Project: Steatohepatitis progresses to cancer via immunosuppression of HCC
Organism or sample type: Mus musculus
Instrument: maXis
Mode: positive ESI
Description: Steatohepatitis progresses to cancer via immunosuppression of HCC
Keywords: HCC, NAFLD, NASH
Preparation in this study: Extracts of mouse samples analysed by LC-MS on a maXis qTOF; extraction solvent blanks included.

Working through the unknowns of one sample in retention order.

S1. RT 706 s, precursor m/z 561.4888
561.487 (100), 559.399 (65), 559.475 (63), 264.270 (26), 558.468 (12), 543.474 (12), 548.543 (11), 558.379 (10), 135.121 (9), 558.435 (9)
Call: Ion formula probably C36H65O4+.

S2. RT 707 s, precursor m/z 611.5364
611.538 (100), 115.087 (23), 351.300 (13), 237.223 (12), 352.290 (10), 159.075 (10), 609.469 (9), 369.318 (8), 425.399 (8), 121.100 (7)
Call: [M+H]+ of C36H70N2O5; a weak lead is CCCCCCCCCCCCCC(=O)OC(CCCCCCCC)CCCCCCCC(=O)NC(CCCN)C(=O)O or something close to it.

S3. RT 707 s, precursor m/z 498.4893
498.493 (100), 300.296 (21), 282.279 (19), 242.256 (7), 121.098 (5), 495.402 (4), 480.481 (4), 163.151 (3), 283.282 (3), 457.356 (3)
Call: No confident formula. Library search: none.

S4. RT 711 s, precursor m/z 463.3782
463.380 (100, C29H51O4+ precursor), 445.367 (17, C29H49O3+), 139.076 (14, C8H11O2+), 446.375 (5, C29H50O3+•), 417.373 (5, C28H49O2+), 319.297 (5), 301.293 (4), 125.060 (4, C7H9O2+), 127.078 (4), 167.067 (3)
Call: Ion formula probably C29H51O4+.

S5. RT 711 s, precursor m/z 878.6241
264.270 (100, C18H34N+), 536.504 (39, C34H66NO3+), 518.499 (32), 860.613 (27, C46H86NO13+), 537.511 (19), 252.267 (17), 861.604 (16), 265.271 (14), 282.280 (11, C18H36NO+), 554.513 (10, C34H68NO4+)
Call: A weak lead: Hex2Cer 34:1;O3, C46H87NO14, [M+H]+.

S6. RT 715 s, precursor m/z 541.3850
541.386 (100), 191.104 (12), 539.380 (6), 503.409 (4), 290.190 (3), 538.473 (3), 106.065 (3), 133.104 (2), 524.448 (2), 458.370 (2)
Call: Small ions: 106.065 C7H8N+. No confident formula. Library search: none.

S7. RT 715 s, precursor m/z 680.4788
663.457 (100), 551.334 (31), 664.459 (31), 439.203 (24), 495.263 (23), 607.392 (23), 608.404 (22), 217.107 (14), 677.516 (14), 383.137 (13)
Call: [M+NH4]+ of C42H63O4P, probably Tris(2,4-di-tert-butylphenyl)phosphate, CC(C)(C)c1ccc(OP(=O)(Oc2ccc(C(C)(C)C)cc2C(C)(C)C)Oc2ccc(C(C)(C)C)cc2C(C)(C)C)c(C(C)(C)C)c1.

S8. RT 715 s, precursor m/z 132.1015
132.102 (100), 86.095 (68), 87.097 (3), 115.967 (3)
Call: Ion formula probably C6H14NO2+. A better scan would help confirm this.

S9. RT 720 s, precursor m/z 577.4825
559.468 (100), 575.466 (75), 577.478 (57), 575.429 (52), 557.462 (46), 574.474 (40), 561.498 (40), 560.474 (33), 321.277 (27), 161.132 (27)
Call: Small ions: 161.132 C12H17+. No confident formula. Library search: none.

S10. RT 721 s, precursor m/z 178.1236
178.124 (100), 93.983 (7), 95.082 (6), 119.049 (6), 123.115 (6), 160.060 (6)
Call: Ion formula C11H16NO+; adduct and structure open. A better scan would help confirm this.

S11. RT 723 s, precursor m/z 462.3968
307.262 (100, C20H35O2+), 137.133 (21, C10H17+), 308.270 (21), 261.213 (20), 243.210 (20, C18H27+), 161.132 (16, C12H17+), 81.071 (16, C6H9+), 445.368 (16, C29H49O3+), 137.102 (14), 147.114 (14)
Call: Ion formula probably C29H52NO3+.
Chance of each structure for C29H48O3 [M+NH4]+: 0.05 CC(=O)OC1CCC2(C)C(=CCC3C2CCC2(C)C(C(C)CCCC(C)(C)O)CCC32)C1 | 0.04 COC(=O)OC1CCC2(C)C(C=CC3C2CCC2(C)C(C(C)CCCC(C)C)CCC32)C1 | 0.04 C=C(C)C(CC)CCC(C)C1CCC2C3C(OO)C=C4CC(O)CCC4(C)C3CCC12C | 0.87 none of these

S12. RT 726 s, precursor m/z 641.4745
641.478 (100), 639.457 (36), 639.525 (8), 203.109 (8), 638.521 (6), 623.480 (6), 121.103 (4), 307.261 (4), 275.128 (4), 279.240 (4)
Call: Ion formula probably C38H66NaO6+. This ion alone may not settle the call.

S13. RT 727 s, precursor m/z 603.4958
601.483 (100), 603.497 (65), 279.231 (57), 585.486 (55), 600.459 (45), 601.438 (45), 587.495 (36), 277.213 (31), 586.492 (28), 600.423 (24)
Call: Neutral losses: H2O to 585.486. No confident formula. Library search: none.

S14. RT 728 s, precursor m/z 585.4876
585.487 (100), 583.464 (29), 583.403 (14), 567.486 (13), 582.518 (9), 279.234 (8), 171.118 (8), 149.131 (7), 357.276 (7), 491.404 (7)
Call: Ion formula probably C38H65O4+. A better scan would help confirm this.

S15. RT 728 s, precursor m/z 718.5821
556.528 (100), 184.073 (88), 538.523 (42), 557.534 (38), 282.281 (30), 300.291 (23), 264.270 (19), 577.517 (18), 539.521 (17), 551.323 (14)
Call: Neutral losses: C6H10O5 to 556.528. No confident formula. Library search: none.

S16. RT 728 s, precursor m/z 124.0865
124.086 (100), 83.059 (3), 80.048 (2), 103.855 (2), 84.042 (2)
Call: Ion formula C6H10N3+; adduct and structure open. A better scan would help confirm this.

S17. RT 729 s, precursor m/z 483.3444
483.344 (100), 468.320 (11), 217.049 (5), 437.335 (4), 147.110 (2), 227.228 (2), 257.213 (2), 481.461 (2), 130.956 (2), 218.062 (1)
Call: No confident formula. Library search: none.

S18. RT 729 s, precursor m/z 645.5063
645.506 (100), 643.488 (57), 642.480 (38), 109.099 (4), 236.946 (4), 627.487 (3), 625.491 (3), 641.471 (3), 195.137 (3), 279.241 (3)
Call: Ion formula probably C38H70NaO6+. A better scan would help confirm this.

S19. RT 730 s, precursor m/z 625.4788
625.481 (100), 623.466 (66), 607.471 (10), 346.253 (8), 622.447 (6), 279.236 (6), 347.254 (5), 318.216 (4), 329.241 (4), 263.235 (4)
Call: Ion formula probably C38H66NaO5+. This ion alone may not settle the call.

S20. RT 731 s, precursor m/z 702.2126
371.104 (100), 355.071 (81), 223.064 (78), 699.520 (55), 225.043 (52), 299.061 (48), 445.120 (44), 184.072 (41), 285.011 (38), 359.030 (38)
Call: Reads as siloxane background ion.

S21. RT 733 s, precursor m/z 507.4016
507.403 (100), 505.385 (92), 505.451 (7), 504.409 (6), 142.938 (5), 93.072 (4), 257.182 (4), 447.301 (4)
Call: Candidate ion formulas, none certain: C26H55N2O7+ 0.16. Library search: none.

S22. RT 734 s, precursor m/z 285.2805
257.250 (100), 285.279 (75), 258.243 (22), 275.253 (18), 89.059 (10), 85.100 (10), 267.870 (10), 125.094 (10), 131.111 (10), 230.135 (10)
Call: Ion formula C18H37O2+; adduct and structure open.

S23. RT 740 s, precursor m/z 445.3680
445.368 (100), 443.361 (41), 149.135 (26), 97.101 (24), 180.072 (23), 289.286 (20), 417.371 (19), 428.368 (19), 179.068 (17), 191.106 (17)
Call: Ion formula probably C29H49O3+. A better scan would help confirm this. Some main peaks are unassigned, so the spectrum may be mixed.

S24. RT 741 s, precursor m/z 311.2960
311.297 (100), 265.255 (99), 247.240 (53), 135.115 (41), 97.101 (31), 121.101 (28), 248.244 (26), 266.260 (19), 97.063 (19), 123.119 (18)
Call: Ion formula C20H39O2+; adduct and structure open. A better scan would help confirm this.

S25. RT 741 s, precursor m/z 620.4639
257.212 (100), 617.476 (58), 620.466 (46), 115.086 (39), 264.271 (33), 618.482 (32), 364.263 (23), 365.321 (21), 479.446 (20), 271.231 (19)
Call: Ion formula C33H67NO7P+; adduct and structure open. A better scan would help confirm this.

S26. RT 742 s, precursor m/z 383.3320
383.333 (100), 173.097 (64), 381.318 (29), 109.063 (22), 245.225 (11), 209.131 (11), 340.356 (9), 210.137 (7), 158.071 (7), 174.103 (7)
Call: Small ions: 158.071 C9H8N3+. No confident formula. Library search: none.

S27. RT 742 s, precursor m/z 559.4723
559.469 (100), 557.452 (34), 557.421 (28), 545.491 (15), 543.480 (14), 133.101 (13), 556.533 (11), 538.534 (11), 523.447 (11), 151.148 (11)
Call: Small ions: 151.148 C11H19+, 133.101 C10H13+. No confident formula. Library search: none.

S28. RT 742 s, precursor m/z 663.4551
663.453 (100, C42H64O4P+ precursor), 495.267 (58, C30H40O4P+), 551.329 (49, C34H48O4P+), 607.390 (43, C38H56O4P+), 439.205 (36, C26H32O4P+), 383.144 (22), 496.269 (18), 608.398 (14, C38H57O4P+•), 552.328 (13), 440.207 (10)
Call: [M+H]+ of C42H63O4P, probably Tris(2,4-di-tert-butylphenyl)phosphate, CC(C)(C)c1ccc(OP(=O)(Oc2ccc(C(C)(C)C)cc2C(C)(C)C)Oc2ccc(C(C)(C)C)cc2C(C)(C)C)c(C(C)(C)C)c1.
Chance of each structure for C42H63O4P [M+H]+: 0.80 Tris(2,4-di-tert-butylphenyl)phosphate, CC(C)(C)c1ccc(OP(=O)(Oc2ccc(C(C)(C)C)cc2C(C)(C)C)Oc2ccc(C(C)(C)C)cc2C(C)(C)C)c(C(C)(C)C)c1 | 0.20 none of these

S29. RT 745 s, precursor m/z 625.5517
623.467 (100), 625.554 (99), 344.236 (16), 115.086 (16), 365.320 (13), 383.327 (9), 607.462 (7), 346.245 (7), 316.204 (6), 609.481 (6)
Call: Ion formula probably C37H73N2O5+.

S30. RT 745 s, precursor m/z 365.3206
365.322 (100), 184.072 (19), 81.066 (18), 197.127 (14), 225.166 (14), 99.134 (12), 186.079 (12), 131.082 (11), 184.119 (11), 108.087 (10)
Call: Small ions: 131.082 C5H11N2O2+. No confident formula. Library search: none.

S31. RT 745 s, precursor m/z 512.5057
512.502 (100, C32H66NO3+ precursor), 282.280 (59, C18H36NO+), 300.290 (48, C18H38NO2+), 142.938 (15), 256.265 (15, C16H34NO+), 301.299 (10), 328.321 (9, C20H42NO2+), 83.084 (8), 252.267 (6), 131.086 (6, C10H11+)
Call: Ion formula probably C32H66NO3+.

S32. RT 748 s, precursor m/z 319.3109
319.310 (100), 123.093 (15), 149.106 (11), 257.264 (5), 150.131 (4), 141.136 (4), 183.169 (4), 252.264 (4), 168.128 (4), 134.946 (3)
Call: Ion formula probably C21H39N2+. A better scan would help confirm this.

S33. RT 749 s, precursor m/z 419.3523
153.055 (100, C8H9O3+), 419.352 (88, C27H47O3+ precursor), 154.060 (13), 125.057 (9)
Call: Ion formula probably C27H47O3+. A better scan would help confirm this.

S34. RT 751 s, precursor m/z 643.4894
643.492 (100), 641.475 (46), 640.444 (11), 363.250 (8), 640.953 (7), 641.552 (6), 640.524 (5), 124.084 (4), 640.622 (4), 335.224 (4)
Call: Ion formula probably C38H68NaO6+. A better scan would help confirm this.
